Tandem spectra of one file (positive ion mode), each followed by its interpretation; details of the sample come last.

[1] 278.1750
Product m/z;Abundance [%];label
95.0496;100;C6H7O+
117.0700;85;C9H9+
145.0647;65;C10H9O+
213.9224;46;
278.1745;37;precursor
137.0597;37;C8H9O2+
163.0753;33;C10H11O2+
205.0860;33;C12H13O3+ (loss of C4H11N)
159.0804;32;C11H11O+
143.0853;22;C11H11+
74.0973;22;C4H12N+
123.0445;21;C7H7O2+
79.0549;18;C6H7+
187.0750;17;
147.0439;17;C9H7O2+
161.0962;17;C11H13O+
231.9325;16;
91.0549;16;C7H7+
119.0860;15;C9H11+
57.0706;12;C4H9+
128.0620;11;C10H8+•
55.9351;10;
115.0544;10;C9H7+
201.9223;10;
182.1175;10;C10H16NO2+ (loss of C6H8O)
131.0855;9;C10H11+
135.0801;9;C9H11O+
183.9122;8;
-> Tentatively the lipid FA 12:5;O2 amide of isobutylamine (C16H23NO3, [M+H]+). (p = 0.53). RT = 2.3 min

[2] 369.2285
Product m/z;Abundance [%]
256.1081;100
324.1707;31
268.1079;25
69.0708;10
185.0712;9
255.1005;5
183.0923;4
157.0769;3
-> Neutral losses: C2H7N to 324.1707. Candidate ion formulas, none certain: C21H29N4O2+ 0.80. The first would be C21H28N4O2 as [M+H]+. Under C21H29N4O2+: main product ions: 324.1707 C19H22N3O2+, 268.1079 C15H14N3O2+, 256.1081 C14H14N3O2+, 185.0712 C11H9N2O+, 69.0708 C5H9+. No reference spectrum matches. RT = 2.4 min

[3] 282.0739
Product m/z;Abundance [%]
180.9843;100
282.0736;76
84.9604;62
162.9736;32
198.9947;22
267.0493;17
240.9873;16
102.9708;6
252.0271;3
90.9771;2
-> The ion is C14H13NNaO4+. This ion alone may not settle the call. Much of the strong signal is not assigned to this ion. RT = 2.5 min

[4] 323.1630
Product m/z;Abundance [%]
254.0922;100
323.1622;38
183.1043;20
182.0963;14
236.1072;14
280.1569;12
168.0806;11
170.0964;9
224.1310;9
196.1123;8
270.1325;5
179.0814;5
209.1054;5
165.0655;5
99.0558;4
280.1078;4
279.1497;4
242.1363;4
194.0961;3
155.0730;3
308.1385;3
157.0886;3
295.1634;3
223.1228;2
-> Neutral losses: HNCO to 280.1569. No confident formula. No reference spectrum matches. RT = 2.6 min

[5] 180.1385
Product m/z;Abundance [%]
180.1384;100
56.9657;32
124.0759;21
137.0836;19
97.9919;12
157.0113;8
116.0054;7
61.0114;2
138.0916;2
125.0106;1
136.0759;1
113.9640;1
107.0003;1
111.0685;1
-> The ion is C11H18NO+. RT = 3.2 min

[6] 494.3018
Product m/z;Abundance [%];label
298.1185;100;C16H16N3O3+
212.1069;73;C14H14NO+
352.1657;72;C20H22N3O3+
226.1226;66;C15H16NO+
280.1694;60;C19H22NO+
420.2281;53;C25H30N3O3+ (loss of C4H10O)
69.0707;50;C5H9+
366.1812;49;C21H24N3O3+
171.0680;43;C11H9NO+•
294.1851;35;C20H24NO+
438.2394;32;C25H32N3O4+ (loss of C4H8)
408.2280;28;C24H30N3O3+ (loss of C5H10O)
158.0601;28;C10H8NO+
224.1069;23;C15H14NO+
370.1756;21;C20H24N3O4+
239.1311;19;C16H17NO+•
476.2911;19;C29H38N3O3+ (loss of H2O)
338.1856;16;C20H24N3O2+
348.2315;15;C24H30NO+
340.1654;14;C19H22N3O3+
198.1278;14;C14H16N+
238.1226;13;C16H16NO+
225.1153;12;C15H15NO+•
222.1278;12;C16H16N+
270.1241;12;C15H16N3O2+
194.0966;10;C14H12N+
172.0757;9;C11H10NO+
366.2425;9;C24H32NO2+
-> Ion formula probably C29H40N3O4+. (p = 0.56). RT = 3.4 min

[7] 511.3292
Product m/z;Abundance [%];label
298.1191;100;C16H16N3O3+
352.1660;72;C20H22N3O3+
212.1071;64;C14H14NO+
226.1227;59;C15H16NO+
420.2284;57;C27H32O4+•
366.1810;56;C21H24N3O3+
280.1690;50;
69.0708;46;C5H9+
494.3028;46;C29H40N3O4+ (loss of NH3)
408.2278;44;C24H30N3O3+
476.2929;35;C29H38N3O3+ (loss of H2O + NH3)
438.2407;34;C25H32N3O4+ (loss of C4H11N)
294.1856;33;C20H24NO+
171.0679;25;
370.1764;19;C20H24N3O4+
348.2319;18;C24H30NO+
158.0606;17;C10H8NO+
338.1872;15;C20H24N3O2+
198.1281;13;C14H16N+
270.1232;13;C15H16N3O2+
354.1815;12;C20H24N3O3+
382.8635;12;
238.1232;7;C16H16NO+
422.2443;7;C25H32N3O3+ (loss of C4H11NO)
194.0960;6;C14H12N+
334.1545;6;
312.1350;6;C17H18N3O3+
224.1069;6;C15H14NO+
-> Ion formula probably C29H43N4O4+. (p = 0.65). RT = 3.4 min

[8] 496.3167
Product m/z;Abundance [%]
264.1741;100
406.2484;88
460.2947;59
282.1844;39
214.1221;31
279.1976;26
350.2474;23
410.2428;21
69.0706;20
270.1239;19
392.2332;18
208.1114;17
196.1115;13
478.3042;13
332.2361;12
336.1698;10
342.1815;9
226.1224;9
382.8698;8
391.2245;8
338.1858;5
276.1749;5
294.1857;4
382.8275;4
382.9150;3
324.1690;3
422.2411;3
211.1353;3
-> Neutral losses: 2 H2O to 460.2947. Candidate ion formulas, none certain: C29H42N3O4+ 0.44. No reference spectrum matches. RT = 3.5 min

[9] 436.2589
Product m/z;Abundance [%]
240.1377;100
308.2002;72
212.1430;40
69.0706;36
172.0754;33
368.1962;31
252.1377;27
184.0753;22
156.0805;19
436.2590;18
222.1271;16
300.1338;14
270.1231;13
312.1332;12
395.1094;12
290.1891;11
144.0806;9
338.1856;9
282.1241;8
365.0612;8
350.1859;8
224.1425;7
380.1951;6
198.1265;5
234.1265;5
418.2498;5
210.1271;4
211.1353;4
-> Neutral losses: C5H8 to 368.1962. Candidate ion formulas, none certain: C26H34N3O3+ 0.59. The first would be C26H33N3O3 as [M+H]+. Under C26H34N3O3+: assigned ions: 418.2498 C26H32N3O2+, 368.1962 C21H26N3O3+, 350.1859 C21H24N3O2+, 338.1856 C20H24N3O2+, 312.1332 C17H18N3O3+, 308.2002 C21H26NO+, 300.1338 C16H18N3O3+, 282.1241 C16H16N3O2+, 270.1231 C15H16N3O2+, 252.1377 C17H18NO+, 240.1377 C16H18NO+, 222.1271 C16H16N+, 212.1430 C15H18N+, 210.1271 C15H16N+, 184.0753 C12H10NO+, 172.0754 C11H10NO+, 156.0805 C11H10N+, 144.0806 C10H10N+, 69.0706 C5H9+. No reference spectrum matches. RT = 3.5 min

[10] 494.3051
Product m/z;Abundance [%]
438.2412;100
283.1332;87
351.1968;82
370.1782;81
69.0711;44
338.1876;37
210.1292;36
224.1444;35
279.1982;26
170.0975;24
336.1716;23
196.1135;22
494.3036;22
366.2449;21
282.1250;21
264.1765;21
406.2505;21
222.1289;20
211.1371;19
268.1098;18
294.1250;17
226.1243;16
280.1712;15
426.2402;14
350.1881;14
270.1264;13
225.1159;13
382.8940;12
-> Neutral losses: C4H8 to 438.2412. No confident formula. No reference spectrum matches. RT = 3.9 min

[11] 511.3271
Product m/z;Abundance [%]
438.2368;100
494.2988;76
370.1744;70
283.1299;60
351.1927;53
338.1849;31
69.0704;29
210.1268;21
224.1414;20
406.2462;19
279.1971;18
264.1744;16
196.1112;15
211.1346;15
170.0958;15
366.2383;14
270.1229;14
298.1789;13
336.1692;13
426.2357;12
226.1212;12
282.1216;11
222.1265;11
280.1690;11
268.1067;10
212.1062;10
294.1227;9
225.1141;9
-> Candidate ion formulas, none certain: C27H44N4NaO4+ 0.09. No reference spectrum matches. RT = 3.9 min

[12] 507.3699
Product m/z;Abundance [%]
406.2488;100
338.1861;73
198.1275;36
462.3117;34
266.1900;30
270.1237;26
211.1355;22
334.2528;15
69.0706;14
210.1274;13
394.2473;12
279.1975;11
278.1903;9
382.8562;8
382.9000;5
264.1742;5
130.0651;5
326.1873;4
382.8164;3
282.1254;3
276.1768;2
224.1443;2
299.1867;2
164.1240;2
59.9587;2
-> Neutral losses: C2H7N to 462.3117. No confident formula. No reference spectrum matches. RT = 4.8 min

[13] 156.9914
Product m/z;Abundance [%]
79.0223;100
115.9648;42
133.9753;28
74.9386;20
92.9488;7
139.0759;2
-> Reads as inorganic or metal-containing ion. (p = 0.80). RT = 5.8 min

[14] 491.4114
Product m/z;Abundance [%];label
83.0865;100;C6H11+
69.0711;64;
213.1129;61;C11H17O4+
57.0710;50;
195.1026;49;C11H15O3+
71.0866;47;C5H11+
97.1020;46;C7H13+
155.0708;45;C8H11O3+
111.0811;41;C7H11O+
111.1178;39;C8H15+
169.1229;28;C10H17O2+
55.0552;24;C4H7+
181.1229;24;C11H17O2+
125.1329;20;C9H17+
153.0917;20;C9H13O2+
382.8394;17;
85.1019;17;C6H13+
382.8829;11;
127.1124;10;C8H15O+
171.1018;7;C9H15O3+
109.1016;7;C8H13+
447.3484;6;C28H47O4+ (loss of C3H8)
401.1711;5;
176.1849;5;
59.0124;4;C2H3O2+
98.9913;4;
-> Ion formula probably C31H55O4+. (p = 0.50). RT = 7.5 min

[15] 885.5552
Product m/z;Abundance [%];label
885.5553;100;precursor
547.2368;88;C33H31N4O4+
607.2581;59;C35H35N4O6+
606.2501;17;C35H34N4O6+•
519.2430;12;C32H31N4O3+
579.2632;12;C34H35N4O5+
475.2141;9;
474.2069;7;C32H28NO3+
473.1960;7;
447.2199;7;
446.2120;5;C31H28NO2+
857.5615;4;C54H73N4O5+ (loss of CO)
546.2285;3;
445.2065;3;
69.0710;3;
533.2230;2;
71.0868;2;
-> Tentatively Pheophytin-b, C=Cc1c(C)c2cc3nc(c4c5[nH]c(cc6nc(cc1[nH]2)C(C=O)=C6CC)c(C)c5C(=O)C4C(=O)OC)C(CCC(=O)OCC=C(C)CCCC(C)CCCC(C)CCCC(C)C)C3C or a related isomer (C55H72N4O6, [M+H]+). Likely class: Tetrapyrroles and derivatives. (p = 0.65). RT = 7.5 min.
Candidates for C55H72N4O6 [M+H]+, with the chance of each: Pheophytin-b, C=Cc1c(C)c2cc3nc(c4c5[nH]c(cc6nc(cc1[nH]2)C(C=O)=C6CC)c(C)c5C(=O)C4C(=O)OC)C(CCC(=O)OCC=C(C)CCCC(C)CCCC(C)CCCC(C)C)C3C (0.65); none of these (0.35)

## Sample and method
Organism or sample type: Trichosanthes ovigera
Instrument: Q Exactive
Sample metadata: method: Q Exactive, reverse phase C18, ESI positive; material: leaves; extract: ethyl acetate (100%)
Title: sdiv ecometabolomics toydataset
Keywords: ecometabolomics
